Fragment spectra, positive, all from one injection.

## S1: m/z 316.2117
strong (>30%): 54.928 88.112 [C5H14N+] 118.085 [C5H12NO2+] 119.050 [C8H7O+] 316.209 [C16H30NO5+ (precursor)]
Interpretation: Best ion formula, uncertain: C16H30NO5+. Confidence 0.51. The spectrum may be mixed. Observed at 18.0 min. Energy setting: 30.

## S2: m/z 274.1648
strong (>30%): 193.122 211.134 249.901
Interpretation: Best ion formula, uncertain: C13H24NO5+. The spectrum may be mixed. Observed at 18.0 min. Energy setting: 30.

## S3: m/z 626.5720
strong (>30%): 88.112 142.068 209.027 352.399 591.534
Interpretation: Best ion formula, uncertain: C38H76NO5+. This scan alone may not settle the call. The spectrum may be mixed. Observed at 18.0 min. Energy setting: 30.

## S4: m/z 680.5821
strong (>30%): 88.112 395.314 [C24H43O4+] 409.331 [C25H45O4+] 561.483
medium (5-30%): 81.070 [C6H9+] 83.086 [C6H11+] 85.064 [C5H9O+] 95.085 [C7H11+] 97.101 [C7H13+] 109.102 [C8H13+] 121.102 [C9H13+] 123.116 [C9H15+] 135.117 [C10H15+] 250.252 [C17H32N+] 251.238 260.176 268.264 296.296 304.090 381.300 [C23H41O4+] 495.264 551.330 575.507 607.388 662.605
Interpretation: Best ion formula, uncertain: C41H78NO6+. Likely class: Glycerolipids. Confidence 0.88. Observed at 18.0 min. Energy setting: 30.

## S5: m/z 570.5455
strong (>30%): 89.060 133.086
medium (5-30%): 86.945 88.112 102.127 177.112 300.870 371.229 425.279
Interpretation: The ion is C35H72NO4+. This scan alone may not settle the call. Confidence 0.94. The spectrum may be mixed. Observed at 18.0 min. Energy setting: 30.

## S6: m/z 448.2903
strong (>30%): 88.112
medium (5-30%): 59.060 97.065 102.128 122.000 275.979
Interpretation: Fragments with one fitting formula: 102.128 C6H16N+, 97.065 C6H9O+, 88.112 C5H14N+, 59.060 C2H7N2+. Observed at 18.0 min. Energy setting: 30.

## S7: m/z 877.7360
strong (>30%): 184.073 [C5H15NO4P+]
weak (<5%): 253.718 635.598
Interpretation: Probably PC 41:0, C49H98NO8P, as [M+NH4]+. Confidence 0.72. Observed at 18.0 min. Energy setting: 30.

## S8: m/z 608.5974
strong (>30%): 250.253 [C17H32N+]
medium (5-30%): 236.235 254.248 [C16H32NO+] 279.004
Interpretation: Probably Cer 39:1;O2, C39H77NO3, as [M+H]+. Confidence 0.72. Observed at 18.0 min. Energy setting: 30.

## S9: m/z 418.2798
strong (>30%): 74.096 [C4H12N+] 79.049 88.112 [C5H14N+] 102.128 [C6H16N+] 278.718
medium (5-30%): 104.946 307.841 345.113
Interpretation: Best ion formula, uncertain: C21H40NO7+. This scan alone may not settle the call. Confidence 0.81. The spectrum may be mixed. Observed at 18.0 min. Energy setting: 30.

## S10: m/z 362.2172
strong (>30%): 97.065 [C6H9O+] 99.044 [C5H7O2+] 155.023 167.167 303.953 325.362
Interpretation: Best ion formula, uncertain: C17H32NO7+. This scan alone may not settle the call. Confidence 0.79. Observed at 18.0 min. Energy setting: 30.

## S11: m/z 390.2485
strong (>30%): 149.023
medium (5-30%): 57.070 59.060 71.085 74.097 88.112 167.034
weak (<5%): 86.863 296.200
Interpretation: Fragments with one fitting formula: 88.112 C5H14N+, 74.097 C4H12N+, 71.085 C5H11+, 59.060 C2H7N2+, 57.070 C4H9+. Observed at 18.0 min. Energy setting: 30.

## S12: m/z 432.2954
strong (>30%): 88.112 [C5H14N+]
medium (5-30%): 59.060 74.096 [C4H12N+] 119.086 [C9H11+] 159.065 [C7H11O4+] 166.803 355.280
Interpretation: Best ion formula, uncertain: C22H42NO7+. This scan alone may not settle the call. Confidence 0.88. The spectrum may be mixed. Observed at 18.0 min. Energy setting: 30.

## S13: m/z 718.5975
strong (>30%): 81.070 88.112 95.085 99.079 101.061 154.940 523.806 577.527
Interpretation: Best ion formula, uncertain: C44H80NO6+. This scan alone may not settle the call. Observed at 18.0 min. Energy setting: 30.

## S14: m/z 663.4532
strong (>30%): 495.265 [C30H40O4P+] 551.329 [C34H48O4P+]
medium (5-30%): 439.204 496.270 607.392 663.450 [C42H64O4P+ (precursor)]
weak (<5%): 88.113 102.127 552.333
Interpretation: [M+H]+ of C42H63O4P, probably Tris(2,4-di-tert-butylphenyl)phosphate, CC(C)(C)c1ccc(OP(=O)(Oc2ccc(C(C)(C)C)cc2C(C)(C)C)Oc2ccc(C(C)(C)C)cc2C(C)(C)C)c(C(C)(C)C)c1. Likely class: Organic phosphoric acids and derivatives. Confidence 0.82. Observed at 18.0 min. Energy setting: 30.
Candidates for C42H63O4P [M+H]+, with the chance of each: Tris(2,4-di-tert-butylphenyl)phosphate, CC(C)(C)c1ccc(OP(=O)(Oc2ccc(C(C)(C)C)cc2C(C)(C)C)Oc2ccc(C(C)(C)C)cc2C(C)(C)C)c(C(C)(C)C)c1 0.82; other 0.18

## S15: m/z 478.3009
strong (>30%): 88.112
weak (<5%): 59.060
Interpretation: Tentative formulas, best first: C23H44NO9+, score 0.66. Fragments with one fitting formula: 88.112 C5H14N+. The spectrum may be mixed. Observed at 18.0 min. Energy setting: 30.

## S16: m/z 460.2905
strong (>30%): 88.112 102.128 119.085 [C9H11+] 159.064 [C7H11O4+] 383.315
medium (5-30%): 59.060 59.996 74.096 81.070 [C6H9+] 93.889 97.065 [C6H9O+] 135.081 [C9H11O+]
Interpretation: Best ion formula, uncertain: C23H42NO8+. This spectrum alone may not be enough to confirm it. Confidence 0.68. The spectrum may be mixed. Observed at 18.0 min. Energy setting: 30.

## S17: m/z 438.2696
strong (>30%): 89.059 [C4H9O2+] 133.086 [C6H13O3+] 239.148 [C10H23O6+]
medium (5-30%): 352.302
Interpretation: Best ion formula, uncertain: C20H40NO9+. This spectrum alone may not be enough to confirm it. Confidence 0.80. The spectrum may be mixed. Observed at 18.0 min. Energy setting: 30.

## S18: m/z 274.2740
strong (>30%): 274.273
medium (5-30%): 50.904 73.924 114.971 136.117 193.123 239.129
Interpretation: Best ion formula, uncertain: C16H36NO2+. The spectrum may be mixed. Observed at 18.0 min. Energy setting: 30.

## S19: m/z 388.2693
strong (>30%): 88.112 [C5H14N+]
medium (5-30%): 59.060 102.127 [C6H16N+] 245.243 254.116
Interpretation: Best ion formula, uncertain: C20H38NO6+. This scan alone may not settle the call. Confidence 0.88. The spectrum may be mixed. Observed at 18.0 min. Energy setting: 30.

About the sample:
Species: Caenorhabditis elegans
Instrument: Thermo Orbitrap ID-X Tribrid
Material: whole worms (day 1 adults)
Time: day 1 adult
Medium: NGM plates with OP50, 51 mM NaCl
Genotype: wild type
Method: positive mode lipidomics, C18
Run details: sample source: C.Elegans tissue
Dataset: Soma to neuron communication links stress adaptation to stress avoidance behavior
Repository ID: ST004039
